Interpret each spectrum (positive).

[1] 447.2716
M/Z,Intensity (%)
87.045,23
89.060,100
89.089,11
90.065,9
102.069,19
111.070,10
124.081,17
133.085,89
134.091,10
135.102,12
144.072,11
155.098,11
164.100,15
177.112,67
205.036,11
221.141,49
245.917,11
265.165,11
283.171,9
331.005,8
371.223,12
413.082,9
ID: By mass alone: 89.060 C4H9O2+, 87.045 C4H7O2+. Possible markers: 89.060 (polyethylene glycol unit). Retention time: 224 s.

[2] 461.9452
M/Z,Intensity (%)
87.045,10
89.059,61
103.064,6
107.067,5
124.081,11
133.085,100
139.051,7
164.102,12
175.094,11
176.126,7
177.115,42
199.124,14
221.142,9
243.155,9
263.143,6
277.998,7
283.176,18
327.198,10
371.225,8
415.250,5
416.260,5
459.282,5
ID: By mass alone: 89.059 C4H9O2+, 87.045 C4H7O2+. Possible markers: 89.059 (polyethylene glycol unit). Retention time: 225 s.

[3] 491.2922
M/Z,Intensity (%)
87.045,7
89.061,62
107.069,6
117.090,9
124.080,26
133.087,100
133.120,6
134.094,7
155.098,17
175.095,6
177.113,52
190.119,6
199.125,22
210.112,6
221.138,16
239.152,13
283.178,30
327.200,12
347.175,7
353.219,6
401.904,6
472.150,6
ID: By mass alone: 107.069 C4H11O3+, 89.061 C4H9O2+, 87.045 C4H7O2+. Possible markers: 89.061 (polyethylene glycol unit). Retention time: 227 s.

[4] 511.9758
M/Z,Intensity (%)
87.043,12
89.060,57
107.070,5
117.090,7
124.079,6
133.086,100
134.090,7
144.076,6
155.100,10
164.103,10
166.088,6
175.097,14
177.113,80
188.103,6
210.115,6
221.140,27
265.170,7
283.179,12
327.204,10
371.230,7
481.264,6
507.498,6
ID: By mass alone: 107.070 C4H11O3+, 89.060 C4H9O2+, 87.043 C4H7O2+. Possible markers: 89.060 (polyethylene glycol unit). Retention time: 229 s.

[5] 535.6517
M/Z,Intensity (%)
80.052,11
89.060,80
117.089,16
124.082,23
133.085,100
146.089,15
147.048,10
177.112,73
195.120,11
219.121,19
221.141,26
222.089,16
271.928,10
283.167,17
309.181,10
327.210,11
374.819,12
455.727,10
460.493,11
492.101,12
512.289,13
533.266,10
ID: By mass alone: 89.060 C4H9O2+. Possible markers: 89.060 (polyethylene glycol unit). Retention time: 232 s.

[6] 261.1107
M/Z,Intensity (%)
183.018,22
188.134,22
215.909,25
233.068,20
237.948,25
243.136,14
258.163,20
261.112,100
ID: Tentative composition C13H18NaO4+. A better scan would help confirm this. Much of the strong signal is not assigned to this ion. Retention time: 238 s.

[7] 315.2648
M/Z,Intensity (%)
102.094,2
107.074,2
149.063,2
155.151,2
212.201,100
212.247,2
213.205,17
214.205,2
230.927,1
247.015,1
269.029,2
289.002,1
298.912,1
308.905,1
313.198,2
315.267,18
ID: Composition C17H35N2O3+; not identified further. A better scan would help confirm this. (p = 0.97). Retention time: 240 s.
Possible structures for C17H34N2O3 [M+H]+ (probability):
- 2-[3-(decanoylamino)propyl-dimethylazaniumyl]acetate, CCCCCCCCCC(=O)NCCC[N+](C)(C)CC(=O)[O-]: 48%
- not listed: 52%
Peak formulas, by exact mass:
- 212.201 C13H26NO+
- 315.267 C17H35N2O3+ precursor

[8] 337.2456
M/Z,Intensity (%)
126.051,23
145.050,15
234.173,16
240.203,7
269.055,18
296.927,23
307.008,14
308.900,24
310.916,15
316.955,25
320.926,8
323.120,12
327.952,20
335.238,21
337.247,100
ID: Tentative composition C17H34N2NaO3+. A better scan would help confirm this. Retention time: 241 s.

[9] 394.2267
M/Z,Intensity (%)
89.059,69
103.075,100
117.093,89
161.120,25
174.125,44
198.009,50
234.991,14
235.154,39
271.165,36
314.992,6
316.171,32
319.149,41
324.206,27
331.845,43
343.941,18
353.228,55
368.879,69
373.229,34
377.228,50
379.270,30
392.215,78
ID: By mass alone: 117.093 C6H13O2+, 89.059 C4H9O2+. Possible markers: 89.059 (polyethylene glycol unit). Ranked ion formulas (unconfirmed): C18H36NO6S+, score 0.10. Retention time: 250 s.

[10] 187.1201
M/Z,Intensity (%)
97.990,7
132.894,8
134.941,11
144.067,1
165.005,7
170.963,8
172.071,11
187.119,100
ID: Composition C10H16N2Na+; not identified further. Another ion of the same compound would help confirm this. Retention time: 254 s.

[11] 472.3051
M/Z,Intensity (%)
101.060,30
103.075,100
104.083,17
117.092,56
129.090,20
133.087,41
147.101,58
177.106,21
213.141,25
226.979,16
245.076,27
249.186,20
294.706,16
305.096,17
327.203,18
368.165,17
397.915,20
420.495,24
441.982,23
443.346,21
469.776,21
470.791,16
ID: By mass alone: 104.083 C3H10N3O+. Ranked ion formulas (unconfirmed): C21H47NO8P+, score 0.10. Retention time: 257 s.

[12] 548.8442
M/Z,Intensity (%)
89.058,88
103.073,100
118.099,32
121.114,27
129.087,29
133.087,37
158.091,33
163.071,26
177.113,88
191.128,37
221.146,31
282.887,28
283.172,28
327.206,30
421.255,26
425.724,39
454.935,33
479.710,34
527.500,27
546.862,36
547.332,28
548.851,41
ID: By mass alone: 118.099 C4H12N3O+, 89.058 C4H9O2+. Possible markers: 89.058 (polyethylene glycol unit). Retention time: 262 s.

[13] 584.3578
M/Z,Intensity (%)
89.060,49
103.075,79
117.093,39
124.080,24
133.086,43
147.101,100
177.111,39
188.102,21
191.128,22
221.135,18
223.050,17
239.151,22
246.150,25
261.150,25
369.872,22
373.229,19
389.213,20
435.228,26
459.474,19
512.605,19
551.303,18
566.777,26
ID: By mass alone: 117.093 C6H13O2+, 89.060 C4H9O2+. Possible markers: 89.060 (polyethylene glycol unit). Ranked ion formulas (unconfirmed): C34H50NO7+, score 0.16. Retention time: 263 s.

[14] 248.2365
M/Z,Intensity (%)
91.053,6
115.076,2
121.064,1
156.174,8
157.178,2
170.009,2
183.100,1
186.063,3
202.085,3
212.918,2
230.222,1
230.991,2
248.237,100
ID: Tentative composition C17H30N+. Retention time: 265 s.

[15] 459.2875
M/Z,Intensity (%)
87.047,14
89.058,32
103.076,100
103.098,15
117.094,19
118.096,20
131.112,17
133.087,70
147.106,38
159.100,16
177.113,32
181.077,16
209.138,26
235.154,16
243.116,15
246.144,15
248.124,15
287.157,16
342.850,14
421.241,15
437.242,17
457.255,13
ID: By mass alone: 118.096 C4H12N3O+, 103.098 C3H11N4+, 89.058 C4H9O2+. Possible markers: 89.058 (polyethylene glycol unit). Retention time: 267 s.

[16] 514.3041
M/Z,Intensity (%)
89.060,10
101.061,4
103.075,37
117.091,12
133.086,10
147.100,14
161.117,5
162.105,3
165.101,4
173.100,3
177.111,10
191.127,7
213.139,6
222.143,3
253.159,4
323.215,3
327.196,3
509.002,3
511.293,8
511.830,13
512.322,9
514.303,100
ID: By mass alone: 101.061 C5H9O2+, 89.060 C4H9O2+. Possible markers: 89.060 (polyethylene glycol unit). Retention time: 269 s.

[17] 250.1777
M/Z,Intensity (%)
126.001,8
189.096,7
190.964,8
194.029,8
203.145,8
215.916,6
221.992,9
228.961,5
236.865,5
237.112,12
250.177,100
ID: Composition C13H25NNaO2+; not identified further. Another ion of the same compound would help confirm this. Retention time: 270 s.

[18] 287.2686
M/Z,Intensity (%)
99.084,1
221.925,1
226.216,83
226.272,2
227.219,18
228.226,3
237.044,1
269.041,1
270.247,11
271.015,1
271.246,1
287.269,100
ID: Likely formula C16H34N2O2 ([M+H]+, ion C16H35N2O2+). A better scan would help confirm this. (p = 0.92). Retention time: 271 s.
Possible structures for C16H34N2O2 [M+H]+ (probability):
- N-[2-(2-hydroxyethylamino)ethyl]dodecanamide, CCCCCCCCCCCC(=O)NCCNCCO: 35%
- not listed: 65%
Peak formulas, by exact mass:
- 226.216 C14H28NO+ loss of C2H7NO
- 287.269 C16H35N2O2+ precursor

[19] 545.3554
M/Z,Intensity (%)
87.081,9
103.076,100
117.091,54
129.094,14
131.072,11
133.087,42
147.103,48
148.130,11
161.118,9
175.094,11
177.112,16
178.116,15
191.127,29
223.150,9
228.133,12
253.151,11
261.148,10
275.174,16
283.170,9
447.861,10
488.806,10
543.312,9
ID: No confident match or formula. Retention time: 271 s.

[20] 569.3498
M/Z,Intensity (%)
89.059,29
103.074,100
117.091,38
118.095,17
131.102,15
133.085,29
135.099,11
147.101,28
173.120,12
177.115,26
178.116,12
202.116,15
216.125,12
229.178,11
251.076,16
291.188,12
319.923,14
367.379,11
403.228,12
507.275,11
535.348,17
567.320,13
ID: By mass alone: 89.059 C4H9O2+. Possible markers: 89.059 (polyethylene glycol unit). Retention time: 273 s.

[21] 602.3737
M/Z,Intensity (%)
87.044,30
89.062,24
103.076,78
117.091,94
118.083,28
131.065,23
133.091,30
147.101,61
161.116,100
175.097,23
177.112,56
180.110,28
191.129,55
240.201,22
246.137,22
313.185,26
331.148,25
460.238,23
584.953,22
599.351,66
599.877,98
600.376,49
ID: By mass alone: 89.062 C4H9O2+, 87.044 C4H7O2+. Possible markers: 89.062 (polyethylene glycol unit). Retention time: 274 s.

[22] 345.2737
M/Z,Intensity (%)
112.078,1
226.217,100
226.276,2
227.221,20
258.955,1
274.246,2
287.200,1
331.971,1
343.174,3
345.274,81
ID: [M+H]+ of C18H36N2O4; a weak lead is CCCCCCCCCCCC(=O)NCCN(CCO)CC(=O)O or something close to it. Likely class: Carboxylic acids and derivatives. (p = 0.51). Retention time: 275 s.
Possible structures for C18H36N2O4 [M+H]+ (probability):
- CCCCCCCCCCCC(=O)NCCN(CCO)CC(=O)O: 51%
- not listed: 49%
Peak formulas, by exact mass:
- 226.217 C14H28NO+
- 345.274 C18H37N2O4+ precursor

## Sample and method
Sample origin: Homo sapiens
Instrument: maXis
Preparation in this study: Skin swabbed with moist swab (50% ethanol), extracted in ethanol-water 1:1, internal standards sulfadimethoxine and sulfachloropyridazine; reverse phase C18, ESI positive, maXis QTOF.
Method: C18 reverse phase, ESI positive, maXis
Clinical group: healthy
Material: facial skin swab
Extract: ethanol-water 1:1
Study: Shiseido skin samples
